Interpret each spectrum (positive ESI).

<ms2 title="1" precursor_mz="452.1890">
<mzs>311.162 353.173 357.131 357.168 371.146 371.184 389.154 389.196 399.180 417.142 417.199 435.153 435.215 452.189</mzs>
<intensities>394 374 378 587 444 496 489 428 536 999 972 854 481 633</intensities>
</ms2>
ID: Ion formula probably C22H30NO9+. It comes off at 6.6 min.

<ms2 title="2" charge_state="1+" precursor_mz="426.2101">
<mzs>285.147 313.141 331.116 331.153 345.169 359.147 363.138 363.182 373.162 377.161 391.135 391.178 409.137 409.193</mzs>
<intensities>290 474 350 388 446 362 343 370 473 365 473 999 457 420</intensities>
<ion>"C18H21O3+" "C19H21O4+" "C18H19O6+ (loss of C3H13NO2)" "C19H23O5+ (loss of C2H9NO3)" "C20H25O5+ (loss of CH7NO3)" "C20H23O6+ (loss of CH9NO2)" "" "" "C21H25O6+ (loss of 2 H2O + NH3)" "" "" "" "" ""</ion>
</ms2>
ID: Likely formula C21H28O8 ([M+NH4]+, ion C21H32NO8+). Estimated probability 0.91. It comes off at 6.6 min.

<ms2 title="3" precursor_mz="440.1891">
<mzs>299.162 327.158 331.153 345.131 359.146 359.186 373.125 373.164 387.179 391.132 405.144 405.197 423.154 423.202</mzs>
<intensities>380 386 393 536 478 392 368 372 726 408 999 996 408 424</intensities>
<ion>"C19H23O3+" "C20H23O4+" "C19H23O5+" "C19H21O6+ (loss of C2H9NO3)" "" "" "" "" "" "" "" "" "" ""</ion>
</ms2>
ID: Likely formula C21H26O9 ([M+NH4]+, ion C21H30NO9+). Estimated probability 0.93. It comes off at 6.6 min.

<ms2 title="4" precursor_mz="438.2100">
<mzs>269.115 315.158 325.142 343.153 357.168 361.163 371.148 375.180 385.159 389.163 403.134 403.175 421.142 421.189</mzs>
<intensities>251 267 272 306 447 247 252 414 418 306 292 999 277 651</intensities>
<ion>"" "C19H23O4+" "C20H21O4+" "C20H23O5+ (loss of C2H9NO3)" "C21H25O5+ (loss of CH7NO3)" "C20H25O6+ (loss of C2H7NO2)" "C21H23O6+ (loss of CH9NO2)" "C21H27O6+ (loss of CH5NO2)" "" "" "" "" "" ""</ion>
</ms2>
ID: Likely formula C22H28O8 ([M+NH4]+, ion C22H32NO8+). Estimated probability 0.92. It comes off at 6.6 min.

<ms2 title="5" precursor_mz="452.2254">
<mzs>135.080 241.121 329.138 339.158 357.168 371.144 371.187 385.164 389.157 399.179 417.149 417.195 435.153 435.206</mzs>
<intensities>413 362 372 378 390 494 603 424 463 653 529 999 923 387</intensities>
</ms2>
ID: Likely formula C23H30O8 ([M+NH4]+, ion C23H34NO8+). It comes off at 6.6 min.

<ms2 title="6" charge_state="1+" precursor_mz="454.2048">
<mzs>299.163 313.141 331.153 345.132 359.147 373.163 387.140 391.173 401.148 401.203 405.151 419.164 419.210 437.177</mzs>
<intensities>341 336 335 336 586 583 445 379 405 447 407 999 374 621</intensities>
<ion>"C19H23O3+" "C19H21O4+" "C19H23O5+" "C19H21O6+" "C20H23O6+ (loss of C2H9NO3)" "C21H25O6+ (loss of CH7NO3)" "" "C21H27O7+ (loss of CH5NO2)" "" "C19H31NO8+•" "" "" "" ""</ion>
</ms2>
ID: Ion formula probably C22H32NO9+. Estimated probability 0.80. It comes off at 6.7 min.

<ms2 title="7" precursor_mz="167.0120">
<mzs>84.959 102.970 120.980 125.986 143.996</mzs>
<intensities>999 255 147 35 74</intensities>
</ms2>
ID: Likely inorganic or metal-containing ion. Estimated probability 0.80. It comes off at 6.7 min.

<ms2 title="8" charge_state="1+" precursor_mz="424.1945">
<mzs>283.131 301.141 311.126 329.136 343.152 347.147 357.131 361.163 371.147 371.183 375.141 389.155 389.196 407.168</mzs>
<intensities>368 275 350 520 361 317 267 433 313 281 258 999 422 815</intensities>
<ion>"C18H19O3+" "C18H21O4+" "C19H19O4+" "C19H21O5+ (loss of C2H9NO3)" "C20H23O5+ (loss of CH7NO3)" "C19H23O6+ (loss of C2H7NO2)" "C20H21O6+ (loss of CH9NO2)" "C20H25O6+ (loss of CH5NO2)" "C21H23O6+ (loss of 2 H2O + NH3)" "" "C20H23O7+ (loss of CH7NO)" "" "" "C21H27O8+ (loss of NH3)"</ion>
</ms2>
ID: Likely formula C21H26O8 ([M+NH4]+, ion C21H30NO8+). Estimated probability 0.92. It comes off at 6.7 min.

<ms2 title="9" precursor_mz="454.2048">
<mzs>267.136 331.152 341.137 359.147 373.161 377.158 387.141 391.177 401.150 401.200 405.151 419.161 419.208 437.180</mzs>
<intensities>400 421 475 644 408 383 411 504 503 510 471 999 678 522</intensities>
<ion>"" "C19H23O5+" "C20H21O5+" "C20H23O6+ (loss of C2H9NO3)" "" "C20H25O7+ (loss of C2H7NO2)" "" "" "" "" "" "" "" ""</ion>
</ms2>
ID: Likely formula C22H28O9 ([M+NH4]+, ion C22H32NO9+). Estimated probability 0.90. It comes off at 6.8 min.

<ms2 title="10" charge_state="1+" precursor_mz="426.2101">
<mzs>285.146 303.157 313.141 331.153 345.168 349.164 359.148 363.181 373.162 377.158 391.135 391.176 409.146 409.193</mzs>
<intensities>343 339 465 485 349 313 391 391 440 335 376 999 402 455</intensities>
<ion>"" "" "C19H21O4+" "C19H23O5+ (loss of C2H9NO3)" "C20H25O5+ (loss of CH7NO3)" "C19H25O6+ (loss of C2H7NO2)" "C20H23O6+ (loss of CH9NO2)" "" "C21H25O6+ (loss of 2 H2O + NH3)" "C20H25O7+ (loss of CH7NO)" "" "" "" ""</ion>
</ms2>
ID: Likely formula C21H28O8 ([M+NH4]+, ion C21H32NO8+). Estimated probability 0.94. It comes off at 6.8 min.

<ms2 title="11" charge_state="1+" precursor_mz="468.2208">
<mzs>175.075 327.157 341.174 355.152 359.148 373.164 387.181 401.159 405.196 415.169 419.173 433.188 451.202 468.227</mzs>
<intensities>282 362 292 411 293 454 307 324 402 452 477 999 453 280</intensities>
<ion>"C11H11O2+" "C20H23O4+" "C21H25O4+" "C21H23O5+" "C20H23O6+" "C21H25O6+ (loss of C2H9NO3)" "" "C22H25O7+ (loss of CH9NO2)" "" "" "" "" "" ""</ion>
</ms2>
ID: Ion formula probably C23H34NO9+. Estimated probability 0.58. It comes off at 6.8 min.

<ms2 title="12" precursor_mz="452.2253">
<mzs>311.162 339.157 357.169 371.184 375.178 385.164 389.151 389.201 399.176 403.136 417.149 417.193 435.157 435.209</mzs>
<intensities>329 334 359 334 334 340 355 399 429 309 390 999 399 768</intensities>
<ion>"C20H23O3+" "C21H23O4+" "C21H25O5+ (loss of C2H9NO3)" "C22H27O5+ (loss of CH7NO3)" "C21H27O6+ (loss of C2H7NO2)" "C22H25O6+ (loss of CH9NO2)" "" "" "" "" "" "" "" ""</ion>
</ms2>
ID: Likely formula C23H30O8 ([M+NH4]+, ion C23H34NO8+). Estimated probability 0.94. It comes off at 6.9 min.

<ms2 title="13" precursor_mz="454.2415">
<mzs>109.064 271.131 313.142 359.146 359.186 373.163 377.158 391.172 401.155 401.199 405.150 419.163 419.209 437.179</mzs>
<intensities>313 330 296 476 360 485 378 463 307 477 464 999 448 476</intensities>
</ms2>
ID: Likely formula C23H32O8 ([M+NH4]+, ion C23H36NO8+). It comes off at 6.9 min.

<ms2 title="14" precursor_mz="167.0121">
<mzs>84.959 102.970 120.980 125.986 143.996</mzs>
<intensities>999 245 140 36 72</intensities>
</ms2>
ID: Likely inorganic or metal-containing ion. Estimated probability 0.80. It comes off at 6.9 min.

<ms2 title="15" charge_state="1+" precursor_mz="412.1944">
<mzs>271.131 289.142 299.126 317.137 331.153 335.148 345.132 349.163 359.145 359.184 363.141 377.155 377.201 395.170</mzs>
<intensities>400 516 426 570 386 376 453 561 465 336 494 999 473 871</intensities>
<ion>"C17H19O3+" "C17H21O4+" "C18H19O4+" "C18H21O5+ (loss of C2H9NO3)" "C19H23O5+ (loss of CH7NO3)" "C18H23O6+ (loss of C2H7NO2)" "C19H21O6+ (loss of CH9NO2)" "C19H25O6+ (loss of CH5NO2)" "" "" "C19H23O7+ (loss of CH7NO)" "" "" "C20H27O8+ (loss of NH3)"</ion>
</ms2>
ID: Likely formula C20H26O8 ([M+NH4]+, ion C20H30NO8+). Estimated probability 0.96. It comes off at 7.0 min.

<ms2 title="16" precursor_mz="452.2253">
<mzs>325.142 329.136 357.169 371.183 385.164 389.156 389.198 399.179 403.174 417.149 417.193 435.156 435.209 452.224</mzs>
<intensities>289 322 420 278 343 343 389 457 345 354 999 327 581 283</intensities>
<ion>"C20H21O4+" "" "" "C22H27O5+ (loss of CH7NO3)" "C22H25O6+ (loss of CH9NO2)" "" "" "C23H27O6+ (loss of 2 H2O + NH3)" "C22H27O7+ (loss of CH7NO)" "" "" "" "" "C23H34NO8+ precursor"</ion>
</ms2>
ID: Likely formula C23H30O8 ([M+NH4]+, ion C23H34NO8+). Estimated probability 0.94. It comes off at 7.0 min.

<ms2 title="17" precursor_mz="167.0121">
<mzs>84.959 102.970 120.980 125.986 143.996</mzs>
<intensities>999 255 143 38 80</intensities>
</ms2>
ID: Likely inorganic or metal-containing ion. Estimated probability 0.80. It comes off at 7.0 min.

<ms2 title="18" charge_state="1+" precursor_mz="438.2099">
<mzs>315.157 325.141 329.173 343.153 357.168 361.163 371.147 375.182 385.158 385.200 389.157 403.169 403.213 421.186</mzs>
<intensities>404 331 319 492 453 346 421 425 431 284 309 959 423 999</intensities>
<ion>"C19H23O4+" "C20H21O4+" "C20H25O4+" "C20H23O5+ (loss of C2H9NO3)" "C21H25O5+ (loss of CH7NO3)" "C20H25O6+ (loss of C2H7NO2)" "C21H23O6+ (loss of CH9NO2)" "" "" "" "" "" "" ""</ion>
</ms2>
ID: Likely formula C22H28O8 ([M+NH4]+, ion C22H32NO8+). Estimated probability 0.92. It comes off at 7.0 min.

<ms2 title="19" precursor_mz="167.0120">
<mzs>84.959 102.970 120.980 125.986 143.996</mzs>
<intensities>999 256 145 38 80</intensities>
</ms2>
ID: Likely inorganic or metal-containing ion. Estimated probability 0.80. It comes off at 7.1 min.

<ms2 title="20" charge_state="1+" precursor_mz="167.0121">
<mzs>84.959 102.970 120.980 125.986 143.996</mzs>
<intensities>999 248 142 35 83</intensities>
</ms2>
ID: Likely inorganic or metal-containing ion. Estimated probability 0.80. It comes off at 7.2 min.

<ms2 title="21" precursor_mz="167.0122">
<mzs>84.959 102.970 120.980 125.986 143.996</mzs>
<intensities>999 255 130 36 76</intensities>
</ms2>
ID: Likely inorganic or metal-containing ion. Estimated probability 0.80. It comes off at 7.3 min.

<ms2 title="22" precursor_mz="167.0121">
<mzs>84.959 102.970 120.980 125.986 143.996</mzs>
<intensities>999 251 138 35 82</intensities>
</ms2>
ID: Likely inorganic or metal-containing ion. Estimated probability 0.80. It comes off at 7.4 min.

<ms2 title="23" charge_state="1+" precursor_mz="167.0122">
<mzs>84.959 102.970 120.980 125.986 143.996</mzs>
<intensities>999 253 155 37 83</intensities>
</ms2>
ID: Likely inorganic or metal-containing ion. Estimated probability 0.80. It comes off at 7.5 min.

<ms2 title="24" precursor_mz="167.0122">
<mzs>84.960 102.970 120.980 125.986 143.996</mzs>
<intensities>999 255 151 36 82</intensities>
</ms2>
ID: Likely inorganic or metal-containing ion. Estimated probability 0.80. It comes off at 7.6 min.

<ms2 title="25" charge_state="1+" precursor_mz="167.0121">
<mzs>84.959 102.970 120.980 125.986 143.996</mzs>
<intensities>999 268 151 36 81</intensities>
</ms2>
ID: Likely inorganic or metal-containing ion. Estimated probability 0.80. It comes off at 7.7 min.

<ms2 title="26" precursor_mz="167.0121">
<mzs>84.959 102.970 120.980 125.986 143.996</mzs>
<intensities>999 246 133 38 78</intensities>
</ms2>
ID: Likely inorganic or metal-containing ion. Estimated probability 0.80. It comes off at 7.8 min.

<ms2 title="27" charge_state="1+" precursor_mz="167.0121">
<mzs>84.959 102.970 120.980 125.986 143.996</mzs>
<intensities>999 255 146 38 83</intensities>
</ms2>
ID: Likely inorganic or metal-containing ion. Estimated probability 0.80. It comes off at 7.9 min.

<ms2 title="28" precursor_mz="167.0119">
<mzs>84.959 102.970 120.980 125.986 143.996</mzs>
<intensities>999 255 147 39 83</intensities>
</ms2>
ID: Likely inorganic or metal-containing ion. Estimated probability 0.80. It comes off at 8.0 min.

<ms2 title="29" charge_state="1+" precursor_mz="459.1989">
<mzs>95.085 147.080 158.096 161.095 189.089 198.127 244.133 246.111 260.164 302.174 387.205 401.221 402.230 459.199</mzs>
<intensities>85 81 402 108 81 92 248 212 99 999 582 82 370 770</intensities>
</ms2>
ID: Fragments with one fitting formula: 95.085 C7H11+. It comes off at 8.1 min.

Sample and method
Source given for the study: environmental samples
Mass spectrometer: Q Exactive
Preparation in this study: Soil water solid phase extraction (PPL), eluted with methanol; reverse phase C18 LC-MS/MS, Q Exactive, positive electrospray.
This injection: setting: Amazon rain-forest soil; material: soil dissolved organic matter; extract: solid phase extraction (PPL), methanol; method: C18 reverse phase, positive mode, Q Exactive
Project: Soil DOM
Tags: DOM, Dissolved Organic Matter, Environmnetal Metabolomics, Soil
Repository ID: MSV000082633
